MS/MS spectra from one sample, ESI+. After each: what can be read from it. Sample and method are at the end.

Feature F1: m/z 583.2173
79.0548;37
81.0341;32
91.0548;45 [C7H7+]
95.0496;35
103.0547;200 [C8H7+]
105.0704;50 [C8H9+]
107.0494;58 [C7H7O+]
115.0543;37
117.0702;35
122.0362;36
123.0444;53 [C7H7O2+]
131.0493;257 [C9H7O+]
133.0651;50 [C9H9O+]
137.0598;519 [C8H9O2+]
145.0647;42 [C10H9O+]
148.0519;80
149.0598;42 [C9H9O2+]
151.0390;1000 [C8H7O3+]
153.0546;45 [C8H9O3+]
161.0596;44 [C10H9O2+]
163.0753;200 [C10H11O2+]
167.0704;677 [C9H11O3+]
173.0598;42 [C11H9O2+]
175.0753;56 [C11H11O2+]
177.0543;42 [C10H9O3+]
181.0496;185 [C9H9O4+]
191.0703;861 [C11H11O3+]
192.0737;38
193.0860;41 [C11H13O3+]
203.0700;37
205.0856;40 [C12H13O3+]
211.0964;67 [C11H15O4+]
235.0963;41 [C13H15O4+]
263.0921;73 [C14H15O5+]
355.1172;82 [C20H19O6+]
387.1434;130 [C21H23O7+ (C10H12O4 lost)]
-> Likely formula C31H34O11 ([M+H]+, ion C31H35O11+). Likely class: Furanoid lignans. Collision energy 27.5.

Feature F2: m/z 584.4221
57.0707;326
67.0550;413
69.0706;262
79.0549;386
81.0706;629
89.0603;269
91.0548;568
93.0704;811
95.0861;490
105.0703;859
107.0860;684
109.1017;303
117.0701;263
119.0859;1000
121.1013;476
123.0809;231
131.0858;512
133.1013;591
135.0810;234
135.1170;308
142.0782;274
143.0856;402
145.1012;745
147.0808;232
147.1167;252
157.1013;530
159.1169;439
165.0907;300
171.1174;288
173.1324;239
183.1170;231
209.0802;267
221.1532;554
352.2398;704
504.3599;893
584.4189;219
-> By mass alone: 173.1324 C13H17+, 171.1174 C13H15+, 159.1169 C12H15+, 157.1013 C12H13+, 147.1167 C11H15+, 145.1012 C11H13+, 143.0856 C11H11+, 135.1170 C10H15+, 135.0810 C9H11O+, 133.1013 C10H13+, 131.0858 C10H11+, 123.0809 C8H11O+, 121.1013 C9H13+, 119.0859 C9H11+, 117.0701 C9H9+, 109.1017 C8H13+, 107.0860 C8H11+, 105.0703 C8H9+, 95.0861 C7H11+, 93.0704 C7H9+, 91.0548 C7H7+, 89.0603 C4H9O2+, 81.0706 C6H9+, 79.0549 C6H7+. Commonly read as 91.0548 (benzyl or tropylium), 89.0603 (polyethylene glycol unit), though other structures fit. No confident formula. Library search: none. Collision energy 27.5.

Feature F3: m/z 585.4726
55.0551;359 [C4H7+]
57.0708;91 [C4H9+]
67.0551;917 [C5H7+]
69.0707;363 [C5H9+]
71.0499;99 [C4H7O+]
79.0549;389 [C6H7+]
81.0706;1000 [C6H9+]
83.0862;250 [C6H11+]
85.0655;87 [C5H9O+]
91.0548;307 [C7H7+]
93.0705;513 [C7H9+]
95.0861;909 [C7H11+]
97.0655;124 [C6H9O+]
97.1018;208 [C7H13+]
105.0703;236 [C8H9+]
107.0860;304 [C8H11+]
109.1016;487 [C8H13+]
119.0859;218 [C9H11+]
121.1014;378 [C9H13+]
123.1173;186 [C9H15+]
131.0855;136 [C10H11+]
133.1013;230 [C10H13+]
135.1170;245 [C10H15+]
145.1013;127 [C11H13+]
147.1168;133 [C11H15+]
151.1120;164 [C10H15O+]
161.1328;119 [C12H17+]
173.1327;86 [C13H17+]
175.1486;90 [C13H19+]
235.2062;127 [C16H27O+]
243.2109;100 [C18H27+]
261.2212;232 [C18H29O+]
279.2320;793 [C18H31O2+]
297.2425;174 [C18H33O3+]
513.4349;162
531.4421;143 [C34H59O4+ (3 H2O lost)]
-> Best ion formula, uncertain: C34H65O7+. Collision energy 27.5.

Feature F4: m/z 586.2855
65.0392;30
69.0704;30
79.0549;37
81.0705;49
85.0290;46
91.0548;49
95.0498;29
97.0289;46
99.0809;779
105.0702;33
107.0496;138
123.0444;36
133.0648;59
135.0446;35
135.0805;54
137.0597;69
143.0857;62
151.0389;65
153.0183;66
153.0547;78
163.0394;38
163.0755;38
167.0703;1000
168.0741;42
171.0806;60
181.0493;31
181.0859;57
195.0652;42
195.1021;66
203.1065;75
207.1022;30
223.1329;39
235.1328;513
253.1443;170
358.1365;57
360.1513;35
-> Candidate ion formulas, none certain: C28H44NO12+ 0.87. Top candidate: [M+NH4]+ of C28H40O12. Under C28H44NO12+: assigned ions: 253.1443 C14H21O4+, 235.1328 C14H19O3+, 203.1065 C13H15O2+, 195.1021 C11H15O3+, 195.0652 C10H11O4+, 181.0859 C10H13O3+, 171.0806 C12H11O+, 167.0703 C9H11O3+, 153.0547 C8H9O3+, 153.0183 C7H5O4+, 151.0389 C8H7O3+, 143.0857 C11H11+, 137.0597 C8H9O2+, 135.0805 C9H11O+, 133.0648 C9H9O+, 107.0496 C7H7O+, 99.0809 C6H11O+, 97.0289 C5H5O2+, 91.0548 C7H7+, 85.0290 C4H5O2+, 81.0705 C6H9+. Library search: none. Collision energy 27.5.

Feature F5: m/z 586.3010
67.0551;177 [C5H7+]
79.0550;212 [C6H7+]
81.0706;147 [C6H9+]
91.0547;271 [C7H7+]
93.0703;142 [C7H9+]
95.0496;91 [C6H7O+]
95.0861;187 [C7H11+]
105.0703;162 [C8H9+]
107.0495;504 [C7H7O+]
109.1016;95 [C8H13+]
125.0601;99 [C7H9O2+]
131.0855;263 [C10H11+]
137.0597;321 [C8H9O2+]
147.0442;128 [C9H7O2+]
151.0755;219 [C9H11O2+]
153.0547;159 [C8H9O3+]
159.0806;349 [C11H11O+]
163.0755;464 [C10H11O2+]
167.0710;151 [C9H11O3+]
188.0835;90
191.1069;150 [C12H15O2+]
193.0859;91 [C11H13O3+]
197.0966;112 [C14H13O+]
203.1064;170 [C13H15O2+]
219.1014;487 [C13H15O3+]
225.0918;134 [C15H13O2+]
229.0865;94 [C14H13O3+]
231.1020;137 [C14H15O3+]
253.1223;95 [C17H17O2+]
257.1152;120
285.0766;173 [C16H13O5+]
299.0905;95
313.1428;791 [C19H21O4+]
315.1225;345 [C18H19O5+]
341.1382;1000 [C20H21O5+]
355.1524;133
-> Best ion formula, uncertain: C32H44NO9+. Collision energy 27.5.

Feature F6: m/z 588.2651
61.0292;97 [C2H5O2+]
79.0550;56 [C6H7+]
81.0339;37
85.0293;34
91.0547;51 [C7H7+]
95.0496;51 [C6H7O+]
103.0548;42 [C8H7+]
105.0703;122 [C8H9+]
107.0498;35
118.0417;66
119.0497;35
121.0650;30
123.0444;52 [C7H7O2+]
127.0391;36
131.0495;81 [C9H7O+]
133.0651;179 [C9H9O+]
135.0438;32
135.0807;31
137.0597;97 [C8H9O2+]
147.0440;56 [C9H7O2+]
149.0596;65 [C9H9O2+]
150.0677;96
151.0752;47 [C9H11O2+]
153.0182;83 [C7H5O4+]
161.0599;47 [C10H9O2+]
163.0756;59 [C10H11O2+]
165.0914;78 [C10H13O2+]
167.0705;1000 [C9H11O3+]
169.0852;32
179.0705;58 [C10H11O3+]
193.0859;422 [C11H13O3+]
209.0812;52 [C11H13O4+]
211.0966;779 [C11H15O4+]
212.0989;47
227.0915;309 [C11H15O5+]
227.1277;39
-> Likely formula C27H38O13 ([M+NH4]+, ion C27H42NO13+). Collision energy 27.5.

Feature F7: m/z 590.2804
55.0187;49 [C3H3O+]
69.0342;48 [C4H5O+]
69.0707;57 [C5H9+]
79.0550;49 [C6H7+]
81.0341;113 [C5H5O+]
81.0705;114 [C6H9+]
91.0547;48 [C7H7+]
93.0705;143 [C7H9+]
95.0860;54 [C7H11+]
105.0702;103 [C8H9+]
107.0860;195 [C8H11+]
109.0287;99 [C6H5O2+]
109.0649;61 [C7H9O+]
121.0650;52 [C8H9O+]
121.1014;122 [C9H13+]
125.0599;223 [C7H9O2+]
127.0392;89 [C6H7O3+]
135.1168;54 [C10H15+]
139.0390;62 [C7H7O3+]
145.1012;97 [C11H13+]
149.0957;62 [C10H13O+]
151.0758;53 [C9H11O2+]
153.0546;531 [C8H9O3+]
154.0624;153 [C8H10O3+•]
163.1117;276 [C11H15O+]
167.1065;98 [C10H15O2+]
169.0861;317 [C9H13O3+]
181.1219;61 [C11H17O2+]
185.0809;1000 [C9H13O4+]
191.1067;160 [C12H15O2+]
209.1170;140 [C12H17O3+]
227.1276;391 [C12H19O4+]
275.0917;50 [C15H15O5+]
353.1594;127 [C18H25O7+]
371.1707;99 [C18H27O8+]
573.2277;53
-> Best ion formula, uncertain: C27H44NO13+. Collision energy 27.5.

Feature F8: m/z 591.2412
67.0549;11 [C5H7+]
69.0343;10 [C4H5O+]
69.0708;12 [C5H9+]
79.0549;11 [C6H7+]
81.0342;14 [C5H5O+]
81.0706;29 [C6H9+]
93.0705;23 [C7H9+]
95.0861;16 [C7H11+]
97.1018;12 [C7H13+]
105.0702;17 [C8H9+]
107.0859;31 [C8H11+]
109.1016;10 [C8H13+]
119.0858;13 [C9H11+]
121.0651;10 [C8H9O+]
121.1015;15 [C9H13+]
125.0598;17 [C7H9O2+]
127.0391;12 [C6H7O3+]
139.0394;10 [C7H7O3+]
145.1017;11 [C11H13+]
147.1171;11 [C11H15+]
151.0392;18 [C8H7O3+]
153.0547;30 [C8H9O3+]
154.0601;13
163.1123;16 [C11H15O+]
169.0861;19 [C9H13O3+]
185.0808;51 [C9H13O4+]
186.0840;26
189.0526;20 [C9H10NaO3+]
227.1276;26 [C12H19O4+]
228.1320;12
293.1728;13 [C15H26NaO4+]
396.1399;13 [C17H25NaO9+•]
437.2138;17 [C21H34NaO8+ (C7H6O4 lost)]
555.2208;26
573.2299;66 [C28H38NaO11+ (H2O lost)]
591.2407;1000 [C28H40NaO12+ (precursor)]
-> Best ion formula, uncertain: C28H40NaO12+. Collision energy 27.5.

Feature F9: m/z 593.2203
107.0497;9 [C7H7O+]
123.0443;16 [C7H7O2+]
127.0391;17 [C6H7O3+]
135.0450;9 [C8H7O2+]
135.0806;8 [C9H11O+]
137.0601;22 [C8H9O2+]
139.0392;28 [C7H7O3+]
151.0393;16 [C8H7O3+]
153.0176;10 [C7H5O4+]
163.0396;20 [C9H7O3+]
163.0758;12 [C10H11O2+]
171.0269;6 [C5H8NaO5+]
179.0337;9 [C9H7O4+]
181.0495;8 [C9H9O4+]
189.0523;68 [C9H10NaO3+]
191.0348;6 [C10H7O4+]
195.1025;19 [C11H15O3+]
201.0368;16 [C6H10NaO6+]
205.0477;8 [C9H10NaO4+]
217.0833;49 [C11H14NaO3+]
219.0643;13
263.0551;8 [C13H11O6+]
263.0894;7 [C12H16NaO5+]
269.1180;8 [C17H17O3+]
287.0552;13 [C15H11O6+]
367.1367;22 [C16H24NaO8+]
377.1201;13 [C17H22NaO8+]
381.1151;72 [C16H22NaO9+]
382.1223;9
395.1307;33 [C17H24NaO9+ (C10H14O4 lost)]
396.1384;106 [C17H25NaO9+•]
397.1426;9
413.1580;11 [C21H26NaO7+ (C6H12O6 lost)]
545.3860;9
591.4052;8
593.2194;1000 [C27H38NaO13+ (precursor)]
-> Best ion formula, uncertain: C27H38NaO13+. Collision energy 27.5.
Chance of each structure for C27H38O13 [M+Na]+: COC(=O)C1=COC(OC2OC(CO)C(O)C(O)C2O)C2C1CC(OC(=O)C1COC(=O)C3C(C)CCC13)C2C, p=0.14; not listed, p=0.86

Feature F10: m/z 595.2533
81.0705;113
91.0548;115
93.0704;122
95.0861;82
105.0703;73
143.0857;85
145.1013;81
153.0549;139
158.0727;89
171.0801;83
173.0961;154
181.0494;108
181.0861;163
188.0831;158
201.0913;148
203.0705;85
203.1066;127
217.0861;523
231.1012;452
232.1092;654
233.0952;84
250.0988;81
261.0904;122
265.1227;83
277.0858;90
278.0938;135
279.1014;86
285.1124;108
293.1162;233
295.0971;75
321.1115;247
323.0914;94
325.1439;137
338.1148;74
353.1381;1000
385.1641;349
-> Candidate ion formulas, none certain: C33H39O10+ 0.88. Under C33H39O10+: fragments: 385.1641 C22H25O6+, 353.1381 C21H21O5+, 325.1439 C20H21O4+, 323.0914 C19H15O5+, 321.1115 C20H17O4+, 295.0971 C18H15O4+, 285.1124 C17H17O4+, 279.1014 C18H15O3+, 277.0858 C18H13O3+, 265.1227 C18H17O2+, 261.0904 C18H13O2+, 231.1012 C14H15O3+, 217.0861 C13H13O3+, 203.1066 C13H15O2+, 203.0705 C12H11O3+, 201.0913 C13H13O2+, 181.0861 C10H13O3+, 181.0494 C9H9O4+, 173.0961 C12H13O+, 171.0801 C12H11O+, 153.0549 C8H9O3+, 145.1013 C11H13+, 143.0857 C11H11+, 105.0703 C8H9+, 95.0861 C7H11+, 93.0704 C7H9+, 91.0548 C7H7+, 81.0705 C6H9+. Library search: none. Collision energy 27.5.

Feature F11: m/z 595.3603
55.0551;6 [C4H7+]
67.0550;13 [C5H7+]
69.0590;28
69.0706;6 [C5H9+]
79.0549;14 [C6H7+]
81.0706;17 [C6H9+]
91.0548;9 [C7H7+]
93.0701;13 [C7H9+]
95.0859;16 [C7H11+]
105.0705;8 [C8H9+]
107.0860;11 [C8H11+]
109.1019;8 [C8H13+]
119.0858;6 [C9H11+]
121.1011;7 [C9H13+]
133.1013;7 [C10H13+]
135.1172;7 [C10H15+]
159.1173;7 [C12H15+]
535.3394;17 [C32H48NaO5+ (C2H4O2 lost)]
595.3598;1000 [C34H52NaO7+ (precursor)]
-> Best ion formula, uncertain: C34H52NaO7+. Collision energy 27.5.
Chance of each structure for C34H52O7 [M+Na]+: Ganocolossusin G, CC(=O)OCC12CCC(O)C(C)(C)C1CCC1=C2CCC2(C)C(C(C)C(CC=C(C)C(=O)O)OC(C)=O)CCC12C, p=0.12; CC(=O)OC1CC2C(C)(CCC(OC(C)=O)C2(C)C)C2=C1C1(C)C(O)CC(C(C)CCC=C(C)C(=O)O)C1(C)CC2, p=0.07; CC(=O)OC(CC=C(C)C(=O)O)C(C)C1CC(OC(C)=O)C2(C)C3=C(CCC12C)C1(C)CCC(O)C(C)(C)C1CC3, p=0.07; not listed, p=0.74

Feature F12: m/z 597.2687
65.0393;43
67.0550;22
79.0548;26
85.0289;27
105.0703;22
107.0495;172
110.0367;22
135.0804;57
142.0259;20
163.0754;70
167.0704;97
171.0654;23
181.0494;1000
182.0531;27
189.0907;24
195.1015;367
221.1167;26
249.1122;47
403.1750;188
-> Candidate ion formulas, none certain: C33H41O10+ 0.77. Top candidate: [M+H]+ of C33H40O10. Under C33H41O10+: peaks explained: 403.1750 C22H27O7+, 249.1122 C14H17O4+, 195.1015 C11H15O3+, 181.0494 C9H9O4+, 167.0704 C9H11O3+, 163.0754 C10H11O2+, 135.0804 C9H11O+, 107.0495 C7H7O+, 65.0393 C5H5+. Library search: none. Collision energy 27.5.

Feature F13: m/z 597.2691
67.0551;84 [C5H7+]
79.0549;113 [C6H7+]
81.0706;56 [C6H9+]
91.0548;193 [C7H7+]
93.0704;133 [C7H9+]
95.0496;56 [C6H7O+]
95.0859;63 [C7H11+]
103.0546;158 [C8H7+]
105.0702;276 [C8H9+]
107.0496;369 [C7H7O+]
115.0547;53 [C9H7+]
121.0650;175 [C8H9O+]
123.0441;56 [C7H7O2+]
124.0520;66
131.0495;46 [C9H7O+]
133.0648;190 [C9H9O+]
135.0806;169 [C9H11O+]
137.0598;67 [C8H9O2+]
149.0597;76 [C9H9O2+]
152.0469;54
161.0598;115 [C10H9O2+]
163.0754;256 [C10H11O2+]
165.0909;69 [C10H13O2+]
166.0626;73
167.0703;807 [C9H11O3+]
180.0785;45
181.0498;562 [C9H9O4+]
181.0858;989 [C10H13O3+]
192.0780;145 [C11H12O3+•]
193.0859;1000 [C11H13O3+]
194.0909;46
195.1016;998 [C11H15O3+]
209.0808;147 [C11H13O4+]
221.1172;259 [C13H17O3+]
233.1171;82 [C14H17O3+]
403.1749;121 [C22H27O7+ (C11H14O3 lost)]
-> Best ion formula, uncertain: C33H41O10+. Collision energy 27.5.

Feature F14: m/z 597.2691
67.0551;97 [C5H7+]
79.0548;172 [C6H7+]
91.0547;138 [C7H7+]
93.0704;140 [C7H9+]
103.0546;158 [C8H7+]
105.0702;358 [C8H9+]
107.0495;271 [C7H7O+]
121.0647;168 [C8H9O+]
129.0698;88 [C10H9+]
133.0649;176 [C9H9O+]
137.0598;94 [C8H9O2+]
145.1006;107 [C11H13+]
158.0728;102 [C11H10O+•]
161.0963;94 [C11H13O+]
165.0911;141 [C10H13O2+]
167.0702;388 [C9H11O3+]
173.0966;137 [C12H13O+]
177.0548;91 [C10H9O3+]
181.0495;995 [C9H9O4+]
181.0856;393 [C10H13O3+]
189.0913;219 [C12H13O2+]
193.0858;1000 [C11H13O3+]
194.0924;90
195.1014;297 [C11H15O3+]
201.0909;148 [C13H13O2+]
210.0675;84
221.1171;236 [C13H17O3+]
225.0902;82
233.1167;130 [C14H17O3+]
329.1019;267 [C18H17O6+]
343.1541;150 [C20H23O5+]
345.1330;411 [C19H21O6+]
353.1380;168 [C21H21O5+]
371.1483;141 [C21H23O6+]
385.1630;83
403.1736;212
-> Best ion formula, uncertain: C33H41O10+. Collision energy 27.5.

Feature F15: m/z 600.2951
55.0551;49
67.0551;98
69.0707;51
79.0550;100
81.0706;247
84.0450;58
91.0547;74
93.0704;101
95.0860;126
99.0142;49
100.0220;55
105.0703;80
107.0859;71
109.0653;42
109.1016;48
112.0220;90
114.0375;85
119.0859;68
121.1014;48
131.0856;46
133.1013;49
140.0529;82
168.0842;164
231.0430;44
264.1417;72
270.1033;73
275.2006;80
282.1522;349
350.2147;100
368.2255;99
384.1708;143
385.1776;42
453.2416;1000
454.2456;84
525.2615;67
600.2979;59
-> By mass alone: 119.0859 C9H11+, 107.0859 C8H11+, 105.0703 C8H9+, 95.0860 C7H11+, 93.0704 C7H9+, 91.0547 C7H7+, 84.0450 C4H6NO+, 81.0706 C6H9+. Candidate ion formulas, none certain: C28H46N3O9S+ 0.28. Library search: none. Collision energy 27.5.

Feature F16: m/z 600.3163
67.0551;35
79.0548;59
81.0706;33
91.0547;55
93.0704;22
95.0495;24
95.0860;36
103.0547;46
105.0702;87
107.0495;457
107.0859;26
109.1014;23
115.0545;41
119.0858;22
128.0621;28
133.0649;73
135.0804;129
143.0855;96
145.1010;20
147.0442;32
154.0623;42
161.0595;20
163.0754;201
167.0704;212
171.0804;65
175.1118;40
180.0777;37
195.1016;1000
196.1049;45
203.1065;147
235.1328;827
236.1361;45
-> Candidate ion formulas, none certain: C33H46NO9+ 0.81. Under C33H46NO9+: fragments: 235.1328 C14H19O3+, 203.1065 C13H15O2+, 195.1016 C11H15O3+, 175.1118 C12H15O+, 171.0804 C12H11O+, 167.0704 C9H11O3+, 163.0754 C10H11O2+, 143.0855 C11H11+, 135.0804 C9H11O+, 133.0649 C9H9O+, 115.0545 C9H7+, 107.0495 C7H7O+, 105.0702 C8H9+, 103.0547 C8H7+, 91.0547 C7H7+, 79.0548 C6H7+. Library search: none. Collision energy 27.5.

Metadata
Species named by the depositors: Callistemon rigidus
Mass spectrometer: Q Exactive
Project: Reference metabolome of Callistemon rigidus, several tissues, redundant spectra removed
